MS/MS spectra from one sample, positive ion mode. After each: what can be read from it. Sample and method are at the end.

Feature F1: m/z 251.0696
* 56.050 -> 163 (C3H6N+)
* 58.995 -> 32
* 60.045 -> 103 (C2H6NO+)
* 70.065 -> 453 (C4H8N+)
* 72.081 -> 119 (C4H10N+)
* 74.060 -> 332 (C3H8NO+)
* 76.022 -> 112 (C2H6NS+)
* 84.045 -> 1000 (C4H6NO+)
* 84.081 -> 637 (C5H10N+)
* 85.029 -> 34
* 86.097 -> 243 (C5H12N+)
* 88.039 -> 79 (C3H6NO2+)
* 102.055 -> 89 (C4H8NO2+)
* 104.053 -> 242 (C4H10NS+)
* 105.001 -> 121 (C3H5O2S+)
* 110.071 -> 193
* 116.071 -> 40 (C5H10NO2+)
* 122.027 -> 940 (C3H8NO2S+)
* 129.102 -> 302 (C6H13N2O+)
* 130.050 -> 633 (C5H8NO3+)
* 130.086 -> 99 (C6H12NO2+)
* 133.032 -> 30
* 136.062 -> 183
* 142.032 -> 133 (C6H8NOS+)
* 147.113 -> 47 (C6H15N2O2+)
* 150.058 -> 138 (C5H12NO2S+)
* 157.098 -> 44 (C7H13N2O2+ (loss of CH2O3S))
* 175.119 -> 78
* 188.038 -> 218 (C7H10NO3S+ (loss of CH5NO2))
* 188.925 -> 93
* 234.043 -> 141 (C8H12NO5S+ (loss of NH3))
* 251.071 -> 179 (C8H15N2O5S+ precursor)
Interpretation: [M+H]+ of C8H14N2O5S; best candidate, uncertain: gamma-Glutamylcysteine, NC(CCC(=O)NC(CS)C(=O)O)C(=O)O. RT = 20 s.
Structure candidates for C8H14N2O5S [M+H]+, most likely first: gamma-Glutamylcysteine, NC(CCC(=O)NC(CS)C(=O)O)C(=O)O: 0.60 | not listed: 0.40

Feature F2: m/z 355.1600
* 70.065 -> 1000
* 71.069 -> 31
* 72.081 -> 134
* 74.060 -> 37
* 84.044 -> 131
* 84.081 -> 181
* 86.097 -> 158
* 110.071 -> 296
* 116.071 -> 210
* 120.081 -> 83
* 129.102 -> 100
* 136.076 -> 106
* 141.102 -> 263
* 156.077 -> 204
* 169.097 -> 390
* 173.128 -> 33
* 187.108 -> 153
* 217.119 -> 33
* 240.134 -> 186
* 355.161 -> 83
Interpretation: Low-mass fragments fit 169.097 C8H13N2O2+, 156.077 C6H10N3O2+, 141.102 C7H13N2O+, 136.076 C8H10NO+, 120.081 C8H10N+, 116.071 C5H10NO2+, 110.071 C5H8N3+, 86.097 C5H12N+, 84.081 C5H10N+, 84.044 C4H6NO+, 72.081 C4H10N+, 70.065 C4H8N+. Commonly read as 110.071 (histidine immonium), 86.097 (leucine or isoleucine immonium), 84.081 (lysine or pipecolate immonium), though other structures fit. RT = 30 s

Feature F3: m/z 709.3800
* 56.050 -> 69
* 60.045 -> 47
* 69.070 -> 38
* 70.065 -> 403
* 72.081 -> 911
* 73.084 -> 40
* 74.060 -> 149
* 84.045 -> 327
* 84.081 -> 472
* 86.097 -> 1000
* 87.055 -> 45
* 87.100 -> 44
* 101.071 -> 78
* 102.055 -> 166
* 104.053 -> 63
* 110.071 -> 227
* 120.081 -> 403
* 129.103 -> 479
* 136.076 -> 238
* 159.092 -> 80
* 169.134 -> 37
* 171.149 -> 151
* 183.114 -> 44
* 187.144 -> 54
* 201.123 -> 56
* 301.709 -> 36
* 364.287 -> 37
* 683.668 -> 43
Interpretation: Low-mass fragments fit 159.092 C10H11N2+, 136.076 C8H10NO+, 129.103 C6H13N2O+, 120.081 C8H10N+, 110.071 C5H8N3+, 102.055 C4H8NO2+, 101.071 C4H9N2O+, 86.097 C5H12N+, 84.081 C5H10N+, 84.045 C4H6NO+, 74.060 C3H8NO+, 72.081 C4H10N+, 70.065 C4H8N+, 56.050 C3H6N+. Commonly read as 136.076 (tyrosine immonium), 120.081 (phenylalanine immonium), 110.071 (histidine immonium), though other structures fit. RT = 236 s

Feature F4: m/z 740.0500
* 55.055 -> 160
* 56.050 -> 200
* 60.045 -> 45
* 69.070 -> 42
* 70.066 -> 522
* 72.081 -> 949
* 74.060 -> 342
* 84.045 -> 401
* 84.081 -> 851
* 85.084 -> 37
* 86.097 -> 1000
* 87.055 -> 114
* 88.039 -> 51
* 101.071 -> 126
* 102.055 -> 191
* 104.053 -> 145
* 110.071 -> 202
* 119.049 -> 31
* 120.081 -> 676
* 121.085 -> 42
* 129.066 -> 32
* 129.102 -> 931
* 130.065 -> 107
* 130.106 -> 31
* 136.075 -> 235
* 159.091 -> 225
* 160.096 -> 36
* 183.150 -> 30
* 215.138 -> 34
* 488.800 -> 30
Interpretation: Low-mass fragments fit 159.091 C10H11N2+, 130.065 C9H8N+, 129.102 C6H13N2O+, 120.081 C8H10N+, 110.071 C5H8N3+, 102.055 C4H8NO2+, 101.071 C4H9N2O+, 88.039 C3H6NO2+, 87.055 C3H7N2O+, 86.097 C5H12N+, 84.081 C5H10N+, 84.045 C4H6NO+, 74.060 C3H8NO+, 72.081 C4H10N+, 70.066 C4H8N+, 56.050 C3H6N+, 55.055 C4H7+. Commonly read as 159.091 (tryptophan immonium), 120.081 (phenylalanine immonium), 110.071 (histidine immonium), though other structures fit. RT = 238 s

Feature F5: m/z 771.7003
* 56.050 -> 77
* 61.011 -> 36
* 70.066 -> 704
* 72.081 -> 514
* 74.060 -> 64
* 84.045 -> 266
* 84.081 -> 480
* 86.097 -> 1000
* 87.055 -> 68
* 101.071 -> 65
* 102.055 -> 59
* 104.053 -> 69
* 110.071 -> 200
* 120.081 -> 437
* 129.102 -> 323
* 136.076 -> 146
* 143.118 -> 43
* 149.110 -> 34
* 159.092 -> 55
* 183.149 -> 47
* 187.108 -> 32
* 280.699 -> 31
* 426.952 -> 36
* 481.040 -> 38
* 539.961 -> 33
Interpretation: Low-mass fragments fit 159.092 C10H11N2+, 136.076 C8H10NO+, 129.102 C6H13N2O+, 120.081 C8H10N+, 110.071 C5H8N3+, 102.055 C4H8NO2+, 101.071 C4H9N2O+, 87.055 C3H7N2O+, 86.097 C5H12N+, 84.081 C5H10N+, 84.045 C4H6NO+, 74.060 C3H8NO+, 72.081 C4H10N+, 70.066 C4H8N+, 56.050 C3H6N+. Commonly read as 120.081 (phenylalanine immonium), 110.071 (histidine immonium), 86.097 (leucine or isoleucine immonium), though other structures fit. RT = 239 s

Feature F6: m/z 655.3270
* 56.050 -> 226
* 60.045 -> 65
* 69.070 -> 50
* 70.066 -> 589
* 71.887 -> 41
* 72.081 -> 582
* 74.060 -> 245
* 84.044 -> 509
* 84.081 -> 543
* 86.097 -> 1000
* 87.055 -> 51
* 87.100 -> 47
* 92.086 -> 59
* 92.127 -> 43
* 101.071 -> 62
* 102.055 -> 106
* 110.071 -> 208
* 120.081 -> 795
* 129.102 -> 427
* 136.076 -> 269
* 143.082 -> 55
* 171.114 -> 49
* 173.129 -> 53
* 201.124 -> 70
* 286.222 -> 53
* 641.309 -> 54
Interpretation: Low-mass fragments fit 143.082 C6H11N2O2+, 136.076 C8H10NO+, 129.102 C6H13N2O+, 120.081 C8H10N+, 110.071 C5H8N3+, 102.055 C4H8NO2+, 101.071 C4H9N2O+, 87.055 C3H7N2O+, 86.097 C5H12N+, 84.081 C5H10N+, 84.044 C4H6NO+, 74.060 C3H8NO+, 72.081 C4H10N+, 70.066 C4H8N+, 69.070 C5H9+, 60.045 C2H6NO+, 56.050 C3H6N+. Commonly read as 136.076 (tyrosine immonium), 120.081 (phenylalanine immonium), 110.071 (histidine immonium), though other structures fit. RT = 246 s

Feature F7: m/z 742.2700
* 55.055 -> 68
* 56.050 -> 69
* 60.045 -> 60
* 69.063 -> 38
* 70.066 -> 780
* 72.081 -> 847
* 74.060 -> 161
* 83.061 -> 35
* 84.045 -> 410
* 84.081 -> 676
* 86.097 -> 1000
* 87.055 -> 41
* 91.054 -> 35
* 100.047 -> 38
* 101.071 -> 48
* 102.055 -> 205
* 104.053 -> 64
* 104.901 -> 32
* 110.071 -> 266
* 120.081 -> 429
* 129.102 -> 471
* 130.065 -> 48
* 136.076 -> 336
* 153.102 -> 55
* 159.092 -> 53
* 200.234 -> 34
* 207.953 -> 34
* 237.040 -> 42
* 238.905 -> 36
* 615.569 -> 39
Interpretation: Low-mass fragments fit 159.092 C10H11N2+, 136.076 C8H10NO+, 129.102 C6H13N2O+, 120.081 C8H10N+, 110.071 C5H8N3+, 102.055 C4H8NO2+, 86.097 C5H12N+, 84.081 C5H10N+, 84.045 C4H6NO+, 74.060 C3H8NO+, 72.081 C4H10N+, 70.066 C4H8N+, 60.045 C2H6NO+, 56.050 C3H6N+, 55.055 C4H7+. Commonly read as 136.076 (tyrosine immonium), 120.081 (phenylalanine immonium), 110.071 (histidine immonium), though other structures fit. RT = 264 s

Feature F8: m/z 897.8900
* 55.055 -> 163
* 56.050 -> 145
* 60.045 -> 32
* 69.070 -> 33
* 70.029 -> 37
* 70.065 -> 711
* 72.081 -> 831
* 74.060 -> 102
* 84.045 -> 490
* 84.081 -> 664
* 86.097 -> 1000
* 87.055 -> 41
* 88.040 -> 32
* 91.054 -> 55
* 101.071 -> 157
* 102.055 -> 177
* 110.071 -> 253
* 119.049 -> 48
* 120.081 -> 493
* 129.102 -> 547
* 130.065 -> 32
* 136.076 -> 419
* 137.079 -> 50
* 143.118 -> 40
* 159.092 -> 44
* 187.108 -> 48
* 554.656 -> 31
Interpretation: Low-mass fragments fit 136.076 C8H10NO+, 129.102 C6H13N2O+, 120.081 C8H10N+, 110.071 C5H8N3+, 102.055 C4H8NO2+, 101.071 C4H9N2O+, 91.054 C7H7+, 86.097 C5H12N+, 84.081 C5H10N+, 84.045 C4H6NO+, 74.060 C3H8NO+, 72.081 C4H10N+, 70.065 C4H8N+, 56.050 C3H6N+, 55.055 C4H7+. Commonly read as 136.076 (tyrosine immonium), 120.081 (phenylalanine immonium), 110.071 (histidine immonium), though other structures fit. RT = 267 s

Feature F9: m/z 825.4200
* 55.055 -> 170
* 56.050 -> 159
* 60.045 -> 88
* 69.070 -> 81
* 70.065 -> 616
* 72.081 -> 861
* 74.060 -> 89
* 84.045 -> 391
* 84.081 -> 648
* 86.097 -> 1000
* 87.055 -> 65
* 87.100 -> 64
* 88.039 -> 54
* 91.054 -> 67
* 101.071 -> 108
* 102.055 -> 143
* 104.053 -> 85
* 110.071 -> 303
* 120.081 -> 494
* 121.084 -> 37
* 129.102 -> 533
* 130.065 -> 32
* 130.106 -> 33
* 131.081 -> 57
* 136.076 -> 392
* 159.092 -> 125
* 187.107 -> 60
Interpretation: Low-mass fragments fit 159.092 C10H11N2+, 136.076 C8H10NO+, 131.081 C5H11N2O2+, 129.102 C6H13N2O+, 120.081 C8H10N+, 110.071 C5H8N3+, 102.055 C4H8NO2+, 101.071 C4H9N2O+, 91.054 C7H7+, 88.039 C3H6NO2+, 87.055 C3H7N2O+, 86.097 C5H12N+, 84.081 C5H10N+, 84.045 C4H6NO+, 74.060 C3H8NO+, 72.081 C4H10N+, 70.065 C4H8N+, 69.070 C5H9+, 60.045 C2H6NO+, 56.050 C3H6N+, 55.055 C4H7+. Commonly read as 136.076 (tyrosine immonium), 120.081 (phenylalanine immonium), 110.071 (histidine immonium), though other structures fit. RT = 275 s

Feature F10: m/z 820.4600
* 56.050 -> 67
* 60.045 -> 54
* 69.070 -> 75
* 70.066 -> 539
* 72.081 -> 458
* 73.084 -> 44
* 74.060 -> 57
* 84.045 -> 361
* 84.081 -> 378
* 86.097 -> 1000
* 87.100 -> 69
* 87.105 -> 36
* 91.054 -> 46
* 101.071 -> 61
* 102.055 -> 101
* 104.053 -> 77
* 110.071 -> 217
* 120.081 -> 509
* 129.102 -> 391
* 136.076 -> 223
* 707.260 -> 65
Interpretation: Low-mass fragments fit 136.076 C8H10NO+, 129.102 C6H13N2O+, 120.081 C8H10N+, 110.071 C5H8N3+, 102.055 C4H8NO2+, 101.071 C4H9N2O+, 86.097 C5H12N+, 84.081 C5H10N+, 84.045 C4H6NO+, 74.060 C3H8NO+, 72.081 C4H10N+, 70.066 C4H8N+, 69.070 C5H9+, 60.045 C2H6NO+, 56.050 C3H6N+. Commonly read as 136.076 (tyrosine immonium), 120.081 (phenylalanine immonium), 110.071 (histidine immonium), though other structures fit. RT = 328 s

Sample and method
Source: Mus musculus
Acquired on: Q Exactive
Run details: method: reverse phase C18, positive ESI, Q Exactive; extract: methanol-water (1:1); material: ileum
Study: ABX 3D Mouse Plates 1-16
